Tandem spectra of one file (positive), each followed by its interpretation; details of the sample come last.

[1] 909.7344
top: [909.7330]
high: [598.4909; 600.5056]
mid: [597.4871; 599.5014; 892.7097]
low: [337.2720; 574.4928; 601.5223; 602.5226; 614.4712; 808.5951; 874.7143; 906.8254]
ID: Best ion formula, uncertain: C54H102O8P+. Another ion of the same compound would help confirm this. RT 9.4 min.
Peaks:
- 337.2720 C21H37O3+
- 597.4871 C32H70O7P+
- 599.5014 C39H67O4+
- 601.5223 C39H69O4+
- 909.7330 C54H102O8P+ (precursor)

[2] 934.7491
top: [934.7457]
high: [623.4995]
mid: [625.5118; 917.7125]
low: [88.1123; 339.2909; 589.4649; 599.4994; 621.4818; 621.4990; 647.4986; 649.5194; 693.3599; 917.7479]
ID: Likely formula C59H96O7 ([M+NH4]+, ion C59H100NO7+). Class: Glycerolipids. RT 9.6 min.
Peaks:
- 339.2909 C21H39O3+
- 589.4649 C40H61O3+
- 623.4995 C41H67O4+
- 649.5194 C43H69O4+
- 934.7457 C59H100NO7+ (precursor)

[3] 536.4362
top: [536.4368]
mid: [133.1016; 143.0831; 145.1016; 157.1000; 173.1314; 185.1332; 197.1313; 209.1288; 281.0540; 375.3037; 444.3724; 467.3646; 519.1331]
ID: Fragments with one fitting formula: 145.1016 C11H13+, 133.1016 C10H13+. RT 9.5 min.

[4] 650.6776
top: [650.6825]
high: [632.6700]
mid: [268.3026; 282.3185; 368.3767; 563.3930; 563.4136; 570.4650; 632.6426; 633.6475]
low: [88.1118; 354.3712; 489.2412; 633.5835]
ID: Best ion formula, uncertain: C43H88NO2+. This scan alone may not settle the call. RT 9.5 min.

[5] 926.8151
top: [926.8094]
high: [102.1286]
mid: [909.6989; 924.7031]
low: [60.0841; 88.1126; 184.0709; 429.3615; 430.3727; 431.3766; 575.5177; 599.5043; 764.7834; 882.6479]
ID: Fragments with one fitting formula: 102.1286 C6H16N+, 88.1126 C5H14N+. RT 9.9 min.

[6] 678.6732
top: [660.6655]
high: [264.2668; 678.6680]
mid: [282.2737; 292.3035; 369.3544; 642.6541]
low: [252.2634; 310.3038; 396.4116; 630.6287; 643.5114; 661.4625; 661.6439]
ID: Best ion formula, uncertain: C44H88NO3+. Another ion of the same compound would help confirm this. RT 9.4 min.
Peaks:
- 369.3544 C27H45+
- 642.6541 C44H84NO+ (2 H2O lost)
- 660.6655 C44H86NO2+ (H2O lost)

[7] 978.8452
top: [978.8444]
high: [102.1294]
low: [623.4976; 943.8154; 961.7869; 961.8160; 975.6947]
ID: Best ion formula, uncertain: C63H112NO6+. This scan alone may not settle the call. RT 9.9 min.

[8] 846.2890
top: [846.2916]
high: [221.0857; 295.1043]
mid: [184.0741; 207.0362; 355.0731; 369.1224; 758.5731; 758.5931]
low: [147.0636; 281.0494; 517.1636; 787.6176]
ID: Likely siloxane background ion. RT 9.5 min.

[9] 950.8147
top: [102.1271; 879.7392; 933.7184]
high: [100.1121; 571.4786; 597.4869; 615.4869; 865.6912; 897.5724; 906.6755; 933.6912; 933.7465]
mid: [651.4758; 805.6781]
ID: Ion formula C61H108NO6+; adduct and structure open. RT 9.7 min.

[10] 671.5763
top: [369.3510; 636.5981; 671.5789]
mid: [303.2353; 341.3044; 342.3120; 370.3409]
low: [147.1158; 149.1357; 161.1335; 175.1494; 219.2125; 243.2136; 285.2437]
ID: A weak lead: CE 20:5, C47H74O2, [M+H]+. This scan alone may not settle the call. RT 9.3 min.
Peaks:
- 147.1158 C11H15+
- 161.1335 C12H17+
- 175.1494 C13H19+
- 369.3510 C27H45+
- 671.5789 C47H75O2+ (precursor)

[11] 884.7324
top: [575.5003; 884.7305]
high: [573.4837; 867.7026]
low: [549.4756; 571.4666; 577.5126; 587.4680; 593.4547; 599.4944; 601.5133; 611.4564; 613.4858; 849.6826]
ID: Best ion formula, uncertain: C55H98NO7+. RT 9.6 min.
Peaks:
- 575.5003 C37H67O4+
- 867.7026 C55H95O7+ (NH3 lost)
- 884.7305 C55H98NO7+ (precursor)

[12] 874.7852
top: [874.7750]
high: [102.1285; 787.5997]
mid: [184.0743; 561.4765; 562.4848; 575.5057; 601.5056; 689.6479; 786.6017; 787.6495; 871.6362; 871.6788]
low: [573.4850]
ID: Best ion formula, uncertain: C55H104NO6+. Class: Glycerolipids. RT 9.7 min.
Peaks:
- 184.0743 C9H12O4+•
- 561.4765 C35H63NO4+•
- 562.4848 C35H64NO4+
- 573.4850 C37H65O4+
- 575.5057 C37H67O4+
- 601.5056 C38H67NO4+•
- 689.6479 C45H85O4+ (C10H19NO2 lost)

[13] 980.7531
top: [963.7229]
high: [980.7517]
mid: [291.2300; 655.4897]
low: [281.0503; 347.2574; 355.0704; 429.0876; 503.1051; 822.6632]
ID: Best ion formula, uncertain: C58H103NNaO9+. Another ion of the same compound would help confirm this. RT 9.7 min.
Peaks:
- 291.2300 C17H32NaO2+
- 963.7229 C58H100NaO9+ (NH3 lost)
- 980.7517 C58H103NNaO9+ (precursor)

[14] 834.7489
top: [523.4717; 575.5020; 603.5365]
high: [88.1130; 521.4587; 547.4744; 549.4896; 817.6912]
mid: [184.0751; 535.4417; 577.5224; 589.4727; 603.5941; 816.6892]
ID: Best ion formula, uncertain: C52H100NO6+. RT 9.6 min.
Peaks:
- 184.0751 C12H10NO+
- 521.4587 C33H61O4+
- 523.4717 C33H63O4+
- 547.4744 C35H63O4+
- 549.4896 C35H65O4+
- 575.5020 C37H67O4+
- 577.5224 C37H69O4+
- 603.5365 C39H71O4+

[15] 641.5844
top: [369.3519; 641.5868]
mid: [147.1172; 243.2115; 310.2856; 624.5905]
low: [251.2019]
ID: Best ion formula, uncertain: C43H77O3+. RT 9.4 min.
Possible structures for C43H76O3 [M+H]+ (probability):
- CC(C)CCCC(C)C1CCC2C3CC=C4CC(OC(=O)CCCCCCCCCCCCCCCO)CCC4(C)C3CCC12C (in silico) 10%
- CCCCCCCCCCCCCCCOC(=O)OC1CCC2(C)C(=CCC3C2CCC2(C)C(C(C)CCCC(C)C)CCC32)C1 (in silico) 3%
- something else 87%
Peaks:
- 147.1172 C11H15+
- 243.2115 C18H27+
- 369.3519 C27H45+
- 641.5868 C43H77O3+ (precursor)

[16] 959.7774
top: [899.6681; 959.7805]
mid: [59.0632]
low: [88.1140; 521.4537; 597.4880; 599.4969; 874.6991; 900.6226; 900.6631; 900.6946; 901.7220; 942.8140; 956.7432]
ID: Ion formula C61H103N2O6+; adduct and structure open. Another ion of the same compound would help confirm this. RT 9.9 min.

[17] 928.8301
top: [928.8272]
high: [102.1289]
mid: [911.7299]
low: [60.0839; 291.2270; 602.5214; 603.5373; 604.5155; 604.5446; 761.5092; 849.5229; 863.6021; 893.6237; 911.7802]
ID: Best ion formula, uncertain: C59H110NO6+. This scan alone may not settle the call. RT 10.0 min.

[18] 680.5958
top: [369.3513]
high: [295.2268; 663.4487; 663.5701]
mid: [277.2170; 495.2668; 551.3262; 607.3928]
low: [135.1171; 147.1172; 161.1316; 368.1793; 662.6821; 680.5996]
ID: Tentatively CCCc1oc(CCCCCCCCC(=O)OC2CCC3(C)C(=CCC4C3CCC3(C)C(C(C)CCCC(C)C)CCC43)C2)c(C)c1C or a related isomer (C45H74O3, [M+NH4]+). Class: Steroids and steroid derivatives. RT 9.5 min.
Possible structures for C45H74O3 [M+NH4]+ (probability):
- CCCCCc1oc(CCCCCCC(=O)OC2CCC3(C)C(=CCC4C3CCC3(C)C(C(C)CCCC(C)C)CCC43)C2)c(C)c1C 14%
- CCCc1oc(CCCCCCCCC(=O)OC2CCC3(C)C(=CCC4C3CCC3(C)C(C(C)CCCC(C)C)CCC43)C2)c(C)c1C 10%
- something else 76%
Peaks:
- 277.2170 C18H29O2+
- 295.2268 C18H31O3+
- 369.3513 C27H45+
- 663.5701 C45H75O3+ (NH3 lost)
- 680.5996 C45H78NO3+ (precursor)

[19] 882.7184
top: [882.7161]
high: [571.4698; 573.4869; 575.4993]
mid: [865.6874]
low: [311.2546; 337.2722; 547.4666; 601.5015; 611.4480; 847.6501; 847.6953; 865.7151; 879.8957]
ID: Best ion formula, uncertain: C55H96NO7+. RT 9.4 min.
Peaks:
- 337.2722 C21H37O3+
- 571.4698 C37H63O4+
- 573.4869 C37H65O4+
- 601.5015 C35H69O7+
- 865.6874 C55H93O7+ (NH3 lost)
- 882.7161 C55H96NO7+ (precursor)

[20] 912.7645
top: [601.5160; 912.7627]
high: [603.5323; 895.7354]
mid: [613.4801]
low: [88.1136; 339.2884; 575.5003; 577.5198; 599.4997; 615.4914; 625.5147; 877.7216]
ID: Best ion formula, uncertain: C57H102NO7+. RT 9.9 min.
Peaks:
- 601.5160 C39H69O4+
- 603.5323 C39H71O4+
- 613.4801 C39H65O5+
- 895.7354 C57H99O7+ (NH3 lost)
- 912.7627 C57H102NO7+ (precursor)

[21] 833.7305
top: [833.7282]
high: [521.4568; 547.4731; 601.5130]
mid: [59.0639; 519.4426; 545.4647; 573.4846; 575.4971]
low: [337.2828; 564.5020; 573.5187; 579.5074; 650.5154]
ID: Best ion formula, uncertain: C51H97N2O6+. Another ion of the same compound would help confirm this. RT 9.9 min.
Peaks:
- 337.2828 C20H37N2O2+
- 519.4426 C33H59O4+
- 521.4568 C33H61O4+
- 547.4731 C35H63O4+
- 564.5020 C35H66NO4+
- 573.5187 C33H69N2O5+
- 575.4971 C32H67N2O6+
- 579.5074 C35H67N2O4+
- 601.5130 C34H69N2O6+
- 833.7282 C51H97N2O6+ (precursor)

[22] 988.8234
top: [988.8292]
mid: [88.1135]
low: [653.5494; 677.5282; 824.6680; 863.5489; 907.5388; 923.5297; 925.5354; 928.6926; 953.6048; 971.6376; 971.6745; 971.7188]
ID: Best ion formula, uncertain: C64H110NO6+. This scan alone may not settle the call. RT 10.0 min.

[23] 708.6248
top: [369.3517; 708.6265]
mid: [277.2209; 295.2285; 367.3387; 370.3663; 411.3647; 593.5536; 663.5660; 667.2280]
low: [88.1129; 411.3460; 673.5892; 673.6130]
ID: Tentatively CCCCCc1oc(CCCCCCCCC(=O)OC2CCC3(C)C(=CCC4C3CCC3(C)C(C(C)CCCC(C)C)CCC43)C2)c(C)c1C or a related isomer (C47H78O3, [M+NH4]+). Class: Steroids and steroid derivatives. RT 9.5 min.
Possible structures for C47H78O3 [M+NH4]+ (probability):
- CCCCCc1oc(CCCCCCCCC(=O)OC2CCC3(C)C(=CCC4C3CCC3(C)C(C(C)CCCC(C)C)CCC43)C2)c(C)c1C 6%
- CCCCCCc1cc(C)c(CCCCCCCCC(=O)OC2CCC3(C)C(=CCC4C3CCC3(C)C(C(C)CCCC(C)C)CCC43)C2)o1 6%
- CCCc1oc(CCCCCCCCCCC(=O)OC2CCC3(C)C(=CCC4C3CCC3(C)C(C(C)CCCC(C)C)CCC43)C2)c(C)c1C 4%
- something else 84%
Peaks:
- 295.2285 C18H31O3+
- 367.3387 C27H43+
- 369.3517 C27H45+
- 370.3663 C23H48NO2+
- 411.3647 C29H47O+
- 593.5536 C41H71NO+•
- 673.5892 C47H77O2+ (H2O + NH3 lost)
- 708.6265 C47H82NO3+ (precursor)

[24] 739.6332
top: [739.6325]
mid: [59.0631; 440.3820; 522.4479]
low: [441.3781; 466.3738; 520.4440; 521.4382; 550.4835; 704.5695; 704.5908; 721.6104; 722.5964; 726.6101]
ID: Best ion formula, uncertain: C47H83N2O4+. Another ion of the same compound would help confirm this. RT 9.3 min.

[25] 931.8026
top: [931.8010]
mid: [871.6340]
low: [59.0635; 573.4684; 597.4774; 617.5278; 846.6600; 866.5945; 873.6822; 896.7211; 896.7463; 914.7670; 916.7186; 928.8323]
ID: Best ion formula, uncertain: C57H107N2O7+. Another ion of the same compound would help confirm this. RT 9.7 min.

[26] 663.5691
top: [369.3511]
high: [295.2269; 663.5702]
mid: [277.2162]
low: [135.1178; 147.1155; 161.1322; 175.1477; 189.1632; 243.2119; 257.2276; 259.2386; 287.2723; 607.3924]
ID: Likely formula C45H74O3 ([M+H]+, ion C45H75O3+). Class: Steroids and steroid derivatives. RT 9.5 min.
Possible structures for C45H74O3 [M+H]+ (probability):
- CCCCCc1oc(CCCCCCC(=O)OC2CCC3(C)C(=CCC4C3CCC3(C)C(C(C)CCCC(C)C)CCC43)C2)c(C)c1C 14%
- something else 86%
Peaks:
- 277.2162 C18H29O2+
- 295.2269 C18H31O3+
- 369.3511 C27H45+
- 663.5702 C45H75O3+ (precursor)

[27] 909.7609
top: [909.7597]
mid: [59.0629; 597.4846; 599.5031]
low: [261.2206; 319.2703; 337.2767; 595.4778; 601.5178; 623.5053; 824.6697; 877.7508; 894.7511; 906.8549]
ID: Best ion formula, uncertain: C57H101N2O6+. Another ion of the same compound would help confirm this. RT 9.9 min.
Peaks:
- 261.2206 C18H29O+
- 595.4778 C35H65NO6+•
- 623.5053 C41H67O4+
- 824.6697 C51H88N2O6+•
- 909.7597 C57H101N2O6+ (precursor)

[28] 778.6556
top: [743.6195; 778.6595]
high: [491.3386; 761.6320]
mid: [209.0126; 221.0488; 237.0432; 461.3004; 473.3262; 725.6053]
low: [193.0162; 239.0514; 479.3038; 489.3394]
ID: Mass differences fit NH3 to 761.6320, H2O + NH3 to 743.6195. RT 9.5 min.

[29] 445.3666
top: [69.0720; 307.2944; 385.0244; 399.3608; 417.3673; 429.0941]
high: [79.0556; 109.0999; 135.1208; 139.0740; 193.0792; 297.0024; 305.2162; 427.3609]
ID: Mass differences fit CH2O2 to 399.3608. RT 9.6 min.

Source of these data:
Source: Homo sapiens
Material: plasma
Time: visit 1
Clinical group: metabolic syndrome
Data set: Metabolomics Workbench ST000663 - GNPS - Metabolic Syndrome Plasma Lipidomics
